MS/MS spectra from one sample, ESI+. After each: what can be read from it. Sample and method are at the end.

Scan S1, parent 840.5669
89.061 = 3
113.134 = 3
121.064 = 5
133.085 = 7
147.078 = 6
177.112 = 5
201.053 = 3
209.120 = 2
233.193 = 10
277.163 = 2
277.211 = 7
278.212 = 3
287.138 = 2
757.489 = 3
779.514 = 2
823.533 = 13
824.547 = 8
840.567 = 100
Tentative composition C42H82NO15+. A better scan would help confirm this. (p = 0.72). It comes off at 10.4 min.
Peak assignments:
840.567 C42H82NO15+ (precursor)
823.533 C42H79O15+ (NH3 lost)
779.514 C40H75O14+ (C2H7NO lost)
757.489 C37H73O15+ (C5H9N lost)
277.163 C13H25O6+
209.120 C15H15N+•
201.053 C12H9O3+
177.112 C8H17O4+
133.085 C6H13O3+
121.064 C8H9O+

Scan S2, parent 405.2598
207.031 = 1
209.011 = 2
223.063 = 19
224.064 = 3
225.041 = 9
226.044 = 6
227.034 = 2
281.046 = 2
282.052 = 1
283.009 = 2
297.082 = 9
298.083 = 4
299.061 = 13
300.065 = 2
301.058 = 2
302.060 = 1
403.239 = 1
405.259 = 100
Tentative composition C22H38NaO5+. This ion alone may not settle the call. It comes off at 10.5 min.

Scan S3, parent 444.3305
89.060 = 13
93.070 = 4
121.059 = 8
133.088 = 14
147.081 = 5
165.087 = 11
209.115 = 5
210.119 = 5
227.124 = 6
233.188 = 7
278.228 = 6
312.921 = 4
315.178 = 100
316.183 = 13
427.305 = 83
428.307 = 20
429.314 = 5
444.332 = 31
[M+NH4]+ of C24H42O6, probably CC(C)(C)CC(C)(C)c1ccc(OCCOCCOCCOCCOCCO)cc1. A better scan would help confirm this. (p = 0.72). It comes off at 10.5 min.
Peak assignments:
444.332 C24H46NO6+ (precursor)
427.305 C24H43O6+ (NH3 lost)
315.178 C16H27O6+
233.188 C16H25O+
147.081 C10H11O+
93.070 C7H9+
Candidates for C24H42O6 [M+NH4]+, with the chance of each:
72% CC(C)(C)CC(C)(C)c1ccc(OCCOCCOCCOCCOCCO)cc1
28% none of these

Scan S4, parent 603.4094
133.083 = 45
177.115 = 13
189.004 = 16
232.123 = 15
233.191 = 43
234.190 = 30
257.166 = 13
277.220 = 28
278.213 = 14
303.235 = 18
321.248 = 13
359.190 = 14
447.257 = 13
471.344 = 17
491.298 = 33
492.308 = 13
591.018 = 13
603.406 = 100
Tentative composition C32H59O10+. A better scan would help confirm this. Much of the strong signal is not assigned to this ion. It comes off at 10.5 min.

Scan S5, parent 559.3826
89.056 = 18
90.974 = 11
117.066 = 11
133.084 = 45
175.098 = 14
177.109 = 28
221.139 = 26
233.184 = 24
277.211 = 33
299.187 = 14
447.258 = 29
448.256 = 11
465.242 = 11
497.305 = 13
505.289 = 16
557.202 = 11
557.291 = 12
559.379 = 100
Tentative composition C30H55O9+. Much of the strong signal is not assigned to this ion. It comes off at 10.5 min.

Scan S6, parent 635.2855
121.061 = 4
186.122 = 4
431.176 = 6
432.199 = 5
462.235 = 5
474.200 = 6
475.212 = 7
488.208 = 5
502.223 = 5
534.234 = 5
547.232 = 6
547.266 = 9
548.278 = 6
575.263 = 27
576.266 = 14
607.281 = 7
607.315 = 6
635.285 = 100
Tentative composition C37H39N4O6+. (p = 0.60). It comes off at 10.5 min.
Peak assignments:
635.285 C37H39N4O6+ (precursor)
575.263 C35H35N4O4+ (C2H4O2 lost)
548.278 C36H38NO4+ (CHN3O2 lost)
547.232 C33H31N4O4+ (C4H8O2 lost)
534.234 C33H32N3O4+
474.200 C27H28N3O5+
462.235 C27H32N3O4+
432.199 C21H28N4O6+•
186.122 C8H16N3O2+
121.061 C3H9N2O3+

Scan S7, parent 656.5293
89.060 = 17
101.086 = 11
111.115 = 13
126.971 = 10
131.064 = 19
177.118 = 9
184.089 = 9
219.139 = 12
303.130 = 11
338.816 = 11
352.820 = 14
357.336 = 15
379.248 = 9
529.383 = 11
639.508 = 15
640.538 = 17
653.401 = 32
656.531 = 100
Tentative composition C34H74NO10+. A better scan would help confirm this. It comes off at 10.5 min.

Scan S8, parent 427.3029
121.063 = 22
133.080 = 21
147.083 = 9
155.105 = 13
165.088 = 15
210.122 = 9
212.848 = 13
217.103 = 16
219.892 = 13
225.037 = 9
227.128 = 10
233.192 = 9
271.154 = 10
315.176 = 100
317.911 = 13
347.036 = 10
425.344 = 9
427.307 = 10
Tentative composition C24H43O6+. This ion alone may not settle the call. Much of the strong signal is not assigned to this ion. It comes off at 10.6 min.

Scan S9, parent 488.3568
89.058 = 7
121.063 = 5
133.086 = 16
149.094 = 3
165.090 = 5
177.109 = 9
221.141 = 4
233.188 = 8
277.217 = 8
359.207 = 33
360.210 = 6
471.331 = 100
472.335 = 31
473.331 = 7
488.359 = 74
[M+NH4]+ of C26H46O7, probably CC(C)(C)CC(C)(C)c1ccc(OCCOCCOCCOCCOCCOCCO)cc1. Likely class: Benzene and substituted derivatives. (p = 0.75). It comes off at 10.6 min.
Peak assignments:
488.359 C26H50NO7+ (precursor)
471.331 C26H47O7+ (NH3 lost)
359.207 C18H31O7+
233.188 C16H25O+
165.090 C10H13O2+
121.063 C8H9O+
Candidates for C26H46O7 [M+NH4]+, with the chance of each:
75% CC(C)(C)CC(C)(C)c1ccc(OCCOCCOCCOCCOCCOCCO)cc1
25% none of these

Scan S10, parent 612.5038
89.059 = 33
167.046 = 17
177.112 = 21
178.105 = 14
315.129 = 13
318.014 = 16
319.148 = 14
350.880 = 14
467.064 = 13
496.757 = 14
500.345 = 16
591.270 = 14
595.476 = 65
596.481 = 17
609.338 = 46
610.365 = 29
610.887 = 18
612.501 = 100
The ion is C32H70NO9+. A better scan would help confirm this. It comes off at 10.6 min.

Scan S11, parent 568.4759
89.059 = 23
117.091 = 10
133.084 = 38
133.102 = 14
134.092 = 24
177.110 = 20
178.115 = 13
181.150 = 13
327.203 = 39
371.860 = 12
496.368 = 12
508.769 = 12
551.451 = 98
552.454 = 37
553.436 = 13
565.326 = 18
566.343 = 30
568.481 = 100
Tentative composition C30H66NO8+. It comes off at 10.6 min.

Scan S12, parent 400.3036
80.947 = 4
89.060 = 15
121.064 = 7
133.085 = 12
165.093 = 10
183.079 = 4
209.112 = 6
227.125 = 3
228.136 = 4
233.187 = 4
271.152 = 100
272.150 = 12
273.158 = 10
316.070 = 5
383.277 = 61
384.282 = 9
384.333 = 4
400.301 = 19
Tentatively Triton X-45(n=4), CC(C)(C)CC(C)(C)c1ccc(OCCOCCOCCOCCO)cc1 (C22H38O5, [M+NH4]+). Likely class: Benzene and substituted derivatives. (p = 0.66). It comes off at 10.6 min.
Peak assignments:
400.301 C22H42NO5+ (precursor)
383.277 C22H39O5+ (NH3 lost)
272.150 C13H22NO5+
271.152 C14H23O5+
121.064 C8H9O+
Candidates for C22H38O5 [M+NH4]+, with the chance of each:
66% Triton X-45(n=4), CC(C)(C)CC(C)(C)c1ccc(OCCOCCOCCOCCO)cc1
3% CCCCCC(C)(C)c1ccc(OCCOCCOCCOCCO)cc1
31% none of these

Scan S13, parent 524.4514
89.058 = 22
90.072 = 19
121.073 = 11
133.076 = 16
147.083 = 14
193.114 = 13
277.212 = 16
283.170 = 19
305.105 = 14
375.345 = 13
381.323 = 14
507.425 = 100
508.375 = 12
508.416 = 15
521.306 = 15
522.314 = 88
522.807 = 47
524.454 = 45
The ion is C28H62NO7+. A better scan would help confirm this. Much of the strong signal is not assigned to this ion. It comes off at 10.7 min.

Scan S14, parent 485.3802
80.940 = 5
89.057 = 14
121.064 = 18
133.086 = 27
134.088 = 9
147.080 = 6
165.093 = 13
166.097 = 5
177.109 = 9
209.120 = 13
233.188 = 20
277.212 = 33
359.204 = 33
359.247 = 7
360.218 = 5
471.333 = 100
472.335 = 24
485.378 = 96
The ion is C26H54NaO6+. This ion alone may not settle the call. Much of the strong signal is not assigned to this ion. It comes off at 10.7 min.

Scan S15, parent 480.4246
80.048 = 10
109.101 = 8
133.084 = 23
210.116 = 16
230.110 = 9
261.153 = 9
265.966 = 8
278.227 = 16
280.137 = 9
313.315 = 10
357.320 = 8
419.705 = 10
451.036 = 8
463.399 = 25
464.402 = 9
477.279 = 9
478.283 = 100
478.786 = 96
The ion is C26H58NO6+. A better scan would help confirm this. Much of the strong signal is not assigned to this ion. It comes off at 10.7 min.

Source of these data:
Organism: Citrus sinensis
MS platform: maXis 4G
Study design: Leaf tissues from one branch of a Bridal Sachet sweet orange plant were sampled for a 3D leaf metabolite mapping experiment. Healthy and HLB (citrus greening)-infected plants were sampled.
Extract: ethanol (100%)
Material: leaf
Dataset: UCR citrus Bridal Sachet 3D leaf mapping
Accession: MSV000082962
